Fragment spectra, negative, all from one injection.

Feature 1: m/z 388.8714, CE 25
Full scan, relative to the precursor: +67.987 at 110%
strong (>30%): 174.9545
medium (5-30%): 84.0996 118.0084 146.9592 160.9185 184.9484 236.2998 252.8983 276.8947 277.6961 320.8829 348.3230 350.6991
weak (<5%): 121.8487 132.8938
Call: Reads as inorganic or metal-containing ion. (p = 0.80). Elutes at 3.5 min.

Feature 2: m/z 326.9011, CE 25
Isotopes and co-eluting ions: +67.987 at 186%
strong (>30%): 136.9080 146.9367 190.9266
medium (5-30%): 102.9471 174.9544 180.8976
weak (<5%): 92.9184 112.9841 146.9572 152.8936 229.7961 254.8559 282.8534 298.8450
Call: Reads as inorganic or metal-containing ion. (p = 0.80). Elutes at 3.3 min.

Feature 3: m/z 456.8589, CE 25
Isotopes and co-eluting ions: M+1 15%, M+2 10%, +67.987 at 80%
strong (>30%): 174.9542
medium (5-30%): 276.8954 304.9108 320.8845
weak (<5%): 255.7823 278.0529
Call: Reads as inorganic or metal-containing ion. (p = 0.80). Elutes at 3.6 min.

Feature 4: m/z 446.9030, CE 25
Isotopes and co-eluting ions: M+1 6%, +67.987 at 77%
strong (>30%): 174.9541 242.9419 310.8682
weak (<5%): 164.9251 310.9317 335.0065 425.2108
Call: Reads as inorganic or metal-containing ion. (p = 0.80). Elutes at 3.4 min.

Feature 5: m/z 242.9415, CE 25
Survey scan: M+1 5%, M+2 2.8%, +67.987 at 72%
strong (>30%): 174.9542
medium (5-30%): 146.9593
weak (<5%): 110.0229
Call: Reads as inorganic or metal-containing ion. A better scan would help confirm this. (p = 0.78). Elutes at 3.4 min.

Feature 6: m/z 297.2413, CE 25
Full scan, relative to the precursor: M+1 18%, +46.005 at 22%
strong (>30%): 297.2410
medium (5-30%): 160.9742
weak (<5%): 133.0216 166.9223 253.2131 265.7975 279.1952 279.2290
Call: Tentative composition C18H33O3-. A better scan would help confirm this. Elutes at 3.5 min.

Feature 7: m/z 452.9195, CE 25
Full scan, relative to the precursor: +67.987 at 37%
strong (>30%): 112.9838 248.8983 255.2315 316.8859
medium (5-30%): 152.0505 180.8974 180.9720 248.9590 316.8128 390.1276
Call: Reads as inorganic or metal-containing ion. (p = 0.80). Elutes at 3.4 min.

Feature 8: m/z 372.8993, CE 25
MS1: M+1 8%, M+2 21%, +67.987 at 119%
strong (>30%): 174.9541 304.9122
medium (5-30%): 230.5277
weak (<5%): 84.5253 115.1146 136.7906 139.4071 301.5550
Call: Reads as inorganic or metal-containing ion. A better scan would help confirm this. (p = 0.78). Elutes at 3.3 min.

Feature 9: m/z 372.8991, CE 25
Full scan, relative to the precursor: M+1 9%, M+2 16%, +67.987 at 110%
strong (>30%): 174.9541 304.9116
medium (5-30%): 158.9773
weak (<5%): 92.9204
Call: Reads as inorganic or metal-containing ion. A better scan would help confirm this. (p = 0.78). Elutes at 3.5 min.

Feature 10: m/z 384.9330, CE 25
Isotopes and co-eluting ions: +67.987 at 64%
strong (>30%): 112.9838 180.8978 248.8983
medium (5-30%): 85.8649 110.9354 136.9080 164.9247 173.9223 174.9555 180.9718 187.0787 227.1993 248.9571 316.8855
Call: Reads as inorganic or metal-containing ion. (p = 0.80). Elutes at 3.5 min.

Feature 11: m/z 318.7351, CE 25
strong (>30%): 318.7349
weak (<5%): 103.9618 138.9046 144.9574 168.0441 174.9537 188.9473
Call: Reads as inorganic or metal-containing ion. (p = 0.80). Elutes at 3.4 min.

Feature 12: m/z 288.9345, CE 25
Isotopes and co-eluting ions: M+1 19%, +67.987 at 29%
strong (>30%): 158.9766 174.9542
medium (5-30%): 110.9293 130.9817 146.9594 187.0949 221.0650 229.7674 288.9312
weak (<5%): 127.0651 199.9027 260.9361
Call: Reads as inorganic or metal-containing ion. (p = 0.80). Elutes at 3.4 min.

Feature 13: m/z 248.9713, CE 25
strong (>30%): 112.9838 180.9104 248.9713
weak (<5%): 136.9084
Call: Reads as inorganic or metal-containing ion. A better scan would help confirm this. (p = 0.78) The spectrum may be mixed. Elutes at 3.3 min.

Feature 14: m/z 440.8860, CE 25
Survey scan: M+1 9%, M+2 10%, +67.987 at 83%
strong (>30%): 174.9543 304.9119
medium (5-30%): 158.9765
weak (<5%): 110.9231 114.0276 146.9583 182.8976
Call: Reads as inorganic or metal-containing ion. A better scan would help confirm this. (p = 0.78). Elutes at 3.5 min.

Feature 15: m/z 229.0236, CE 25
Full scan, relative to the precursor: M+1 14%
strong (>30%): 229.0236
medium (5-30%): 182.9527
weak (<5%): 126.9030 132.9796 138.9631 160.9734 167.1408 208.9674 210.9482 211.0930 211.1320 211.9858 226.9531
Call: Reads as inorganic or metal-containing ion. (p = 0.80). Elutes at 3.3 min.

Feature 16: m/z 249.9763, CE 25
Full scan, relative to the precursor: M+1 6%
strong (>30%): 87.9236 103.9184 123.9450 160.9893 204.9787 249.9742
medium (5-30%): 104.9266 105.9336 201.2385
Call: Reads as inorganic or metal-containing ion. (p = 0.80). Elutes at 3.3 min.

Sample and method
Organism: Mus musculus
MS platform: Thermo Q Exactive Plus Orbitrap
Preparation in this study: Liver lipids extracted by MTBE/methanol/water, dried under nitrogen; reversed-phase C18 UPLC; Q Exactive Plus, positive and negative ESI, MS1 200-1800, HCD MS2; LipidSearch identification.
Material: liver
Genotype: wild type
Treatment: normal diet
Time: 16 weeks
Method: negative mode, reversed phase C18
Study: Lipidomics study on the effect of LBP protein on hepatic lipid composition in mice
